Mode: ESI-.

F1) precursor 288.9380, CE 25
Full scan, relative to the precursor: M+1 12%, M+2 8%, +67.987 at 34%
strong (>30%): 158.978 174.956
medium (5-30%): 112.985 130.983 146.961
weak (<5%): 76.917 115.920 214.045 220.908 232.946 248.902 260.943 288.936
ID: Likely inorganic or metal-containing ion. RT 0.7 min.

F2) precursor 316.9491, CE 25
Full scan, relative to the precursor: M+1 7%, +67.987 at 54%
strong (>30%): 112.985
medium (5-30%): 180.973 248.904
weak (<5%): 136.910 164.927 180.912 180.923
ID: Likely inorganic or metal-containing ion. RT 0.7 min.

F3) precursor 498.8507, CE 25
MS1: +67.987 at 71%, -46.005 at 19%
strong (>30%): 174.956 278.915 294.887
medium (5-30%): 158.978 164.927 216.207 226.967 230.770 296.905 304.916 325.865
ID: Likely inorganic or metal-containing ion. RT 0.7 min.

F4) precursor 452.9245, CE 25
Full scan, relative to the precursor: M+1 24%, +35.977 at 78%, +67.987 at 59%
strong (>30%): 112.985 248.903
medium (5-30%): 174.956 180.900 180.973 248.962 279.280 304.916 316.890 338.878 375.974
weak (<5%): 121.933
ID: Likely inorganic or metal-containing ion. RT 0.7 min.

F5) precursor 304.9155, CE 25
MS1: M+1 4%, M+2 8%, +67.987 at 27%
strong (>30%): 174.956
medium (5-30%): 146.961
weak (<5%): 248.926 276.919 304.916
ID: Likely inorganic or metal-containing ion. A better scan would help confirm this. RT 0.7 min.

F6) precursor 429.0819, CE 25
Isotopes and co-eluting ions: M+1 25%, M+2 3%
strong (>30%): 271.078 [C19H11O2-] 272.085 [C19H12O2-•] 429.082 [C25H17O5S- precursor]
medium (5-30%): 93.034 157.011
weak (<5%): 89.024 112.985 208.954 243.082 [C18H11O-] 402.672
ID: Tentatively O=C1C=CC(=C(c2ccc(O)cc2)c2ccccc2S(=O)(=O)Oc2ccccc2)C=C1 or a related isomer (C25H18O5S, [M-H]-). RT 1.0 min.
Ranked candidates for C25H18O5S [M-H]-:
- O=C1C=CC(=C(c2ccc(O)cc2)c2ccccc2S(=O)(=O)Oc2ccccc2)C=C1 0.42
- O=S1(=O)OC(c2ccc(O)cc2)(c2ccc(O)cc2)c2cccc(-c3ccccc3)c21 (in silico) 0.03
- O=S(=O)(O)c1ccc2c(c1)C(c1ccc(O)cc1)(c1ccc(O)cc1)c1ccccc1-2 (in silico) 0.03
- something else 0.52

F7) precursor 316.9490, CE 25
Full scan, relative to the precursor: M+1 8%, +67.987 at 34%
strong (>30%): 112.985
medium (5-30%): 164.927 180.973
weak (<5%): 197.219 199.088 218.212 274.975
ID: Likely inorganic or metal-containing ion. RT 1.0 min.

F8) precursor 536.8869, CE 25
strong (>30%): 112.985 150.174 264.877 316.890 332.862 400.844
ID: Likely inorganic or metal-containing ion. RT 0.7 min.

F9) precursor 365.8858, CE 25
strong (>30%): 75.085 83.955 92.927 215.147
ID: Likely inorganic or metal-containing ion. A better scan would help confirm this. RT 0.8 min.

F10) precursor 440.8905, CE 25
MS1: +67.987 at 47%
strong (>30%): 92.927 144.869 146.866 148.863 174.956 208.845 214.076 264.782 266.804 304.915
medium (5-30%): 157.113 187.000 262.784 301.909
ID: Likely inorganic or metal-containing ion. RT 0.8 min.

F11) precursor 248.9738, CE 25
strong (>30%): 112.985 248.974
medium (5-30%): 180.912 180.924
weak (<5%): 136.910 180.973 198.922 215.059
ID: Likely inorganic or metal-containing ion. A better scan would help confirm this. The spectrum may be mixed. RT 0.7 min.

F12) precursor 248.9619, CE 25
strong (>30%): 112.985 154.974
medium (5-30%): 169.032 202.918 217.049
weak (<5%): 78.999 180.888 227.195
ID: Likely inorganic or metal-containing ion. The spectrum may be mixed. RT 0.8 min.

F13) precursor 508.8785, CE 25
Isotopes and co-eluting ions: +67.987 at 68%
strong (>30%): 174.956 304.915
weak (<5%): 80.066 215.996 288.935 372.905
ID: Likely inorganic or metal-containing ion. RT 0.7 min.

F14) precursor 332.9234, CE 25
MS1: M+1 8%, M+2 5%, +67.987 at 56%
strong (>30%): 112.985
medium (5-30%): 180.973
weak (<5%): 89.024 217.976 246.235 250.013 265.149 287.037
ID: Likely inorganic or metal-containing ion. RT 1.0 min.

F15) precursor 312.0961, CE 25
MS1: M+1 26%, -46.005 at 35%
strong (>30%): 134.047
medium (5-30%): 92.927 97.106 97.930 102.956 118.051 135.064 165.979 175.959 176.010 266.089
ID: Precursor loses CH2O2 to 266.089. RT 1.0 min.

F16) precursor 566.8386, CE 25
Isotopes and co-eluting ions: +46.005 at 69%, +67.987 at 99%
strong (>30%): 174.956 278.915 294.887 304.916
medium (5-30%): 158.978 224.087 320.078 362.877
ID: Likely inorganic or metal-containing ion. RT 0.7 min.

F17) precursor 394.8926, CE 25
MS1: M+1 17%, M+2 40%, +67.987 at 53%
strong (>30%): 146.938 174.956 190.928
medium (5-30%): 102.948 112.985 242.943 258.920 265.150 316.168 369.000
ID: Likely inorganic or metal-containing ion. RT 0.7 min.

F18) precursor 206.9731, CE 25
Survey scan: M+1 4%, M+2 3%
strong (>30%): 162.983 [C3F5O2- loss of CO2] 206.973 [C4F5O4- precursor]
medium (5-30%): 118.992 [C2F5- loss of C2O4]
weak (<5%): 98.906
ID: Best ion formula, uncertain: C4F5O4-. RT 0.7 min.
Ranked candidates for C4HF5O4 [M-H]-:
- 2,2,3,3-tetrafluoro-4-fluorooxy-4-oxobutanoic acid, O=C(O)C(F)(F)C(F)(F)C(=O)OF 0.06
- O=C(O)OC(=O)C(F)(F)C(F)(F)F (in silico) 0.05
- something else 0.89

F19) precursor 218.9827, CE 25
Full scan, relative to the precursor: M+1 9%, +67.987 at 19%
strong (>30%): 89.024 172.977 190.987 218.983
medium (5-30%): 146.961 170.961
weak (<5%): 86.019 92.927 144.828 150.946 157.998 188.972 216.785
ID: Likely inorganic or metal-containing ion. RT 1.0 min.

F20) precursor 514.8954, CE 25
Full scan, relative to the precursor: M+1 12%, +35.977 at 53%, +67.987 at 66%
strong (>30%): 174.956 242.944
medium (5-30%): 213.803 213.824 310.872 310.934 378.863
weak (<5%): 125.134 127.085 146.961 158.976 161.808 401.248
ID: Likely inorganic or metal-containing ion. RT 0.7 min.

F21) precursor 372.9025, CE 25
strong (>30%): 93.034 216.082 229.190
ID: Likely inorganic or metal-containing ion. A better scan would help confirm this. RT 0.8 min.

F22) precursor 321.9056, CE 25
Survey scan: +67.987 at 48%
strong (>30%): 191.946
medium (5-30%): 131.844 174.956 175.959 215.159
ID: Likely inorganic or metal-containing ion. RT 0.7 min.

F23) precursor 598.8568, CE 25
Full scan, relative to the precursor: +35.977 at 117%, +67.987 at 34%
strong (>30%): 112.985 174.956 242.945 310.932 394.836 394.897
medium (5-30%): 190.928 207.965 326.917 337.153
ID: Likely inorganic or metal-containing ion. RT 0.7 min.

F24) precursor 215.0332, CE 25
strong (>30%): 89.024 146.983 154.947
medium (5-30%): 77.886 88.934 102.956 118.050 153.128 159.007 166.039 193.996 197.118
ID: Likely inorganic or metal-containing ion. A better scan would help confirm this. RT 1.0 min.

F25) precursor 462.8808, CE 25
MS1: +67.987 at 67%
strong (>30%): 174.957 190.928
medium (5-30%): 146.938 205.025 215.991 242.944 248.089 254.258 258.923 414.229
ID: Likely inorganic or metal-containing ion. RT 0.7 min.

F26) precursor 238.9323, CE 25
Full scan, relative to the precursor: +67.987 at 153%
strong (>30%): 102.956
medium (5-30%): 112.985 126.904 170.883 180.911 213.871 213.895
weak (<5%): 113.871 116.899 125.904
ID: Likely inorganic or metal-containing ion. RT 0.7 min.

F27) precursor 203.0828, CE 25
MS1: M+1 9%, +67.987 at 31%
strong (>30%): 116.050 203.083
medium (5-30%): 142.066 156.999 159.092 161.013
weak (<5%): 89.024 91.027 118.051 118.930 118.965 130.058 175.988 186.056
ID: Precursor loses NH3 to 186.056, CO2 to 159.092. RT 1.0 min.

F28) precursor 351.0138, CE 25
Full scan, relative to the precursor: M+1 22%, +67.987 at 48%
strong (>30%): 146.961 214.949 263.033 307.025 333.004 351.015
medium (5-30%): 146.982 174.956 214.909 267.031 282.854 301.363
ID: The ion is C16H8NaO8-. This ion alone may not settle the call. RT 0.7 min.

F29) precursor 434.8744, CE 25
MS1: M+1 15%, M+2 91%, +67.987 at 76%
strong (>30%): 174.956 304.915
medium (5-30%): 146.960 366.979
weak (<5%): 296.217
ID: Likely inorganic or metal-containing ion. RT 0.7 min.

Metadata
Organism or sample type: Homo sapiens
Acquired on: ABI Sciex 6600 TripleTOF
Study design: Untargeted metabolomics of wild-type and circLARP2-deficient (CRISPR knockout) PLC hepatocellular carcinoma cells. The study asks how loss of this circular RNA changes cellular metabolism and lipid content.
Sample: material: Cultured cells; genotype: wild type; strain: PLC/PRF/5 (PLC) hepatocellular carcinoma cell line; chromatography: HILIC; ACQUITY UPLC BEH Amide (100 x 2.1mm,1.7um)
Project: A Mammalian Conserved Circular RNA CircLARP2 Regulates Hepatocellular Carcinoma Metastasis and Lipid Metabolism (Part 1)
